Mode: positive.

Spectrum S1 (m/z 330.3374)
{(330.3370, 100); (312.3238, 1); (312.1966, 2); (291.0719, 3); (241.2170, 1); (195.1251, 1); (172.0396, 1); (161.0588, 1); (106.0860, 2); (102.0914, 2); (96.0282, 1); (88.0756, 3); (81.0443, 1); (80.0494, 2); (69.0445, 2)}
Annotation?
Ion formula C20H44NO2+; adduct and structure open.

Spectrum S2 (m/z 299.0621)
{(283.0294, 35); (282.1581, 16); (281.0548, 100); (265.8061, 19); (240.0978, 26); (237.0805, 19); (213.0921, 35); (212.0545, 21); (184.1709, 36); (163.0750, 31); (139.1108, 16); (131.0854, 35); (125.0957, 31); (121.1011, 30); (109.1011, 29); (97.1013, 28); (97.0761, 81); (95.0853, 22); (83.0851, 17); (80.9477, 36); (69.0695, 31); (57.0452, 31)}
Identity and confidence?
Small ions: 97.1013 C7H13+, 97.0761 C5H9N2+, 95.0853 C7H11+, 83.0851 C6H11+, 69.0695 C5H9+, 57.0452 C2H5N2+.

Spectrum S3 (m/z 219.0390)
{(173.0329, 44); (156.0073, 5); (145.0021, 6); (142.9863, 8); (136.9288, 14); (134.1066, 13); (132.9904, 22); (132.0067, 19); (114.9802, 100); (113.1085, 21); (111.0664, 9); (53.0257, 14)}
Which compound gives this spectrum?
Precursor loses CH2O2 to 173.0329. Small ions: 111.0664 C4H7N4+.

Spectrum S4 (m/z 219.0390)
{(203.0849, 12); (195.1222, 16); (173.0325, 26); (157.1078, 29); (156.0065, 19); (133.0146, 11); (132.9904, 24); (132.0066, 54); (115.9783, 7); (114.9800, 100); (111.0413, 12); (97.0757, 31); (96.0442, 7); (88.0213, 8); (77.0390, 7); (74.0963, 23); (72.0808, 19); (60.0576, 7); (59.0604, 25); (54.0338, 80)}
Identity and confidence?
Precursor loses CH2O2 to 173.0325. Small ions: 96.0442 C5H6NO+, 77.0390 C6H5+, 59.0604 C2H7N2+, 54.0338 C3H4N+.

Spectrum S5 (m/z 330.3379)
{(330.3373, 100) C20H44NO2+ precursor; (313.0818, 3); (312.3256, 4) C20H42NO+ (loss of H2O); (312.2952, 3); (312.2371, 2); (217.1590, 1); (214.1243, 1); (89.0603, 1); (88.0755, 9) C4H10NO+; (88.0390, 2); (70.0652, 2) C4H8N+; (57.0695, 2) C4H9+}
Best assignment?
Tentative composition C20H44NO2+.
Candidates, with the chance of each: 27% 2-[hexadecyl(2-hydroxyethyl)amino]ethanol, CCCCCCCCCCCCCCCCN(CCO)CCO as [M+H]+; 4% eicosanoate, CCCCCCCCCCCCCCCCCCCC(=O)O as [M+NH4]+; 69% none of these

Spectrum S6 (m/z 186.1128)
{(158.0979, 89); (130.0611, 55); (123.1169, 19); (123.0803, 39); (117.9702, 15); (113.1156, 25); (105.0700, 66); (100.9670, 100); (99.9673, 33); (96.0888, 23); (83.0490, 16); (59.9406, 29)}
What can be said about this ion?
Tentative composition C9H16NO3+.

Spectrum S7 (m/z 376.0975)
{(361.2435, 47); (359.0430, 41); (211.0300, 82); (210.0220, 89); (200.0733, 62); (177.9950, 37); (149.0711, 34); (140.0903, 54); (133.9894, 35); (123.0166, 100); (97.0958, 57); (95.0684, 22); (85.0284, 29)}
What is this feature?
Small ions: 85.0284 C4H5O2+. Candidate ion formulas, none certain: C17H18N3O5S+, score 0.10.

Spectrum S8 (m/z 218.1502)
{(218.1534, 20); (162.1287, 6); (160.0962, 100) C7H14NO3+ (loss of C2H6N2); (134.0961, 6); (88.0753, 9) C4H10NO+; (59.0600, 6) C2H7N2+}
What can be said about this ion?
Tentative composition C9H20N3O3+.

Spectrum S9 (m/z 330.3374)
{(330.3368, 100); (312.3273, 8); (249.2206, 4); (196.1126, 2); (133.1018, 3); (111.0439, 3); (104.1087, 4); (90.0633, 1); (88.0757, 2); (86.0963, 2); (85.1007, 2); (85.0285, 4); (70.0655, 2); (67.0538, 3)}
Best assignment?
Ion formula C20H44NO2+; adduct and structure open.

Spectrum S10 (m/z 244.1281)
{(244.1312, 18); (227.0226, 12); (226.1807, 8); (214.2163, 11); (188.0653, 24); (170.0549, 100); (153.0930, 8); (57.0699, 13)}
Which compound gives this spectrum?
Precursor loses C4H8 to 188.0653. Small ions: 57.0699 C4H9+.

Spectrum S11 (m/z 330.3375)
{(330.3369, 100) C20H44NO2+ precursor; (312.3284, 8); (286.3098, 5) C18H40NO+ (loss of C2H4O); (285.9584, 2); (272.1149, 3); (213.9146, 2); (203.0684, 1); (202.1705, 1); (142.1593, 2) C9H20N+; (116.0571, 1); (106.0861, 7) C4H12NO2+; (105.0695, 1); (102.0905, 3) C5H12NO+; (88.0756, 2) C4H10NO+; (86.0967, 2) C5H12N+; (70.0649, 5) C4H8N+; (62.9290, 2); (59.0606, 1); (57.0698, 3) C4H9+}
Which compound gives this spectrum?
Ion C20H44NO2+, likely [M+H]+ of C20H43NO2; structure open.
Candidates for C20H43NO2 [M+H]+, with the chance of each: 44% 2-[hexadecyl(2-hydroxyethyl)amino]ethanol, CCCCCCCCCCCCCCCCN(CCO)CCO; 56% none of these

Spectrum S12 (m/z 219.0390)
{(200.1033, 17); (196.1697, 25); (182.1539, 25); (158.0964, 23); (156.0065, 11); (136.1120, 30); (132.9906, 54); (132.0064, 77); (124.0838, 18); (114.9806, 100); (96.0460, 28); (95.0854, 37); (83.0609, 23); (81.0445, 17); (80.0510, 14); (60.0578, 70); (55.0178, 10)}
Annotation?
Small ions: 83.0609 C4H7N2+, 81.0445 C4H5N2+, 55.0178 C3H3O+.

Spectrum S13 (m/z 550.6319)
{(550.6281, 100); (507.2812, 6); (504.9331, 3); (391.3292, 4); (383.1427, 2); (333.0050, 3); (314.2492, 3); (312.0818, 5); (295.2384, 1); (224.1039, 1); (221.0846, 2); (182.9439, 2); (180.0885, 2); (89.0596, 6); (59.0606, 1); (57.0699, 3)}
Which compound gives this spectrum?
Small ions: 89.0596 C4H9O2+, 59.0606 C2H7N2+, 57.0699 C4H9+.

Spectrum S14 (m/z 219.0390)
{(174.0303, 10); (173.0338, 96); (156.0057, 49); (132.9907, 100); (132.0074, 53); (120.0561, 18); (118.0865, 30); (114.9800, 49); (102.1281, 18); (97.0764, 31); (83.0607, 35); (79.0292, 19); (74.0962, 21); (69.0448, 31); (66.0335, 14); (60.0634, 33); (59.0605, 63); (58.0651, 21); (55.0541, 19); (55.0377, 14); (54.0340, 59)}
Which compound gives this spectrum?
Precursor loses CH2O2 to 173.0338. Small ions: 83.0607 C4H7N2+, 79.0292 C4H3N2+, 69.0448 C3H5N2+, 66.0335 C4H4N+, 59.0605 C2H7N2+, 55.0541 C4H7+, 54.0340 C3H4N+.

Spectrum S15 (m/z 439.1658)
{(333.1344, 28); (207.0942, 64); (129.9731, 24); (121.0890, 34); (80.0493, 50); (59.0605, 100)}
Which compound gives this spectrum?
Small ions: 80.0493 C5H6N+, 59.0605 C2H7N2+.

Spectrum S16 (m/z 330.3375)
{(330.3365, 100) C20H44NO2+ precursor; (312.3614, 2); (312.3248, 5) C20H42NO+ (loss of H2O); (268.2985, 3); (204.1376, 2); (167.0700, 1); (151.0750, 2); (149.1151, 1); (112.8959, 2); (106.0861, 1) C4H12NO2+; (104.0421, 1); (88.0757, 5) C4H10NO+; (85.1012, 1) C6H13+; (85.0284, 1); (70.0654, 2) C4H8N+; (57.0697, 1) C4H9+; (57.0332, 1) C3H5O+}
Identity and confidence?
Ion C20H44NO2+, likely [M+H]+ of C20H43NO2; structure open.
Candidates for C20H43NO2 [M+H]+, with the chance of each: 34% 2-[hexadecyl(2-hydroxyethyl)amino]ethanol, CCCCCCCCCCCCCCCCN(CCO)CCO; 66% none of these

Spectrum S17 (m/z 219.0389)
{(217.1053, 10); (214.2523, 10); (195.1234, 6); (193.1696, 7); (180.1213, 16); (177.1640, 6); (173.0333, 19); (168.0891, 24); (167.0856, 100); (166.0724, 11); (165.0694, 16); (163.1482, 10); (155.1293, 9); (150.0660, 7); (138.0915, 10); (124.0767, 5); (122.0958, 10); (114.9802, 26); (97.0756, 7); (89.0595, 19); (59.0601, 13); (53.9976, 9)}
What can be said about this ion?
Precursor loses CH2O2 to 173.0333. Small ions: 59.0601 C2H7N2+.

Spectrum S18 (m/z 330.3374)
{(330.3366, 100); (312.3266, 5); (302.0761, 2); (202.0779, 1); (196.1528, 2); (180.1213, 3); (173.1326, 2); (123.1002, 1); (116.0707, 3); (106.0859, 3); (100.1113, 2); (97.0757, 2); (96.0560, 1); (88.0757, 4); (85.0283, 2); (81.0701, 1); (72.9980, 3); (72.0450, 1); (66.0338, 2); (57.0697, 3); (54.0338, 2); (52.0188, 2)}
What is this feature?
Ion formula C20H44NO2+; adduct and structure open.

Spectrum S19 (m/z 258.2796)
{(258.2790, 100) C16H36NO+ precursor; (221.1377, 4); (216.8884, 6); (175.8796, 5); (173.0200, 4); (143.0853, 4); (113.1075, 4); (113.0733, 6); (108.0573, 5); (102.1278, 11) C6H16N+; (101.1078, 4); (99.1170, 3) C7H15+; (88.0753, 5) C4H10NO+; (86.0965, 6) C5H12N+; (85.1007, 4) C6H13+; (77.1088, 6); (71.0861, 8) C5H11+; (62.0601, 18) C2H8NO+; (59.0605, 14); (58.0649, 61) C3H8N+; (57.0699, 8) C4H9+; (52.0182, 6)}
What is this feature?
Tentative composition C16H36NO+.
Candidates for C16H35NO [M+H]+, with the chance of each: 9% 3-(3,6,8-trimethyldecoxy)propan-1-amine, CCC(C)CC(C)CCC(C)CCOCCCN; 7% 2-tetradecoxyethanamine, CCCCCCCCCCCCCCOCCN; 84% none of these

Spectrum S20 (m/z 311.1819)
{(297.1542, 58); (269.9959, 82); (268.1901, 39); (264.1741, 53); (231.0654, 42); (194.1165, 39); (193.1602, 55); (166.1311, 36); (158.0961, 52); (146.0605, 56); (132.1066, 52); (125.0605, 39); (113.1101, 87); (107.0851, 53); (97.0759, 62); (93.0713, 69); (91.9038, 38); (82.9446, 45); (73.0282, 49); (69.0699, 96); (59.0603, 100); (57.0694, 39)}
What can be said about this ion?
Small ions: 158.0961 C11H12N+, 107.0851 C8H11+, 97.0759 C5H9N2+, 73.0282 C3H5O2+, 69.0699 C5H9+, 59.0603 C2H7N2+, 57.0694 C4H9+.

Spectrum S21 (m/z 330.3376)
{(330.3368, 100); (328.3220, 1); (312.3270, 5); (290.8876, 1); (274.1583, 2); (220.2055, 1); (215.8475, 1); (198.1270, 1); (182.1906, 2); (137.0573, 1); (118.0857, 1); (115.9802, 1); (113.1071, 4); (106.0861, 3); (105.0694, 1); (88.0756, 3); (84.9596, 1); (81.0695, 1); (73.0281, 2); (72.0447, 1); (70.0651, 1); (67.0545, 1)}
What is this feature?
Tentative composition C20H44NO2+.

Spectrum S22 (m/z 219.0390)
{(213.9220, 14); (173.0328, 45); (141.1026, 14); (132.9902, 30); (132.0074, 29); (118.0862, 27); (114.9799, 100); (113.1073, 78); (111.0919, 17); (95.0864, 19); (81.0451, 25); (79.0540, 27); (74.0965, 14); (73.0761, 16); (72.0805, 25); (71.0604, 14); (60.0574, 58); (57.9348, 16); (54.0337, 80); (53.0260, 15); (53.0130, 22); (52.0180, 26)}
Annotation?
Precursor loses CH2O2 to 173.0328. Small ions: 81.0451 C4H5N2+, 54.0337 C3H4N+, 53.0130 C2HN2+, 52.0180 C3H2N+.
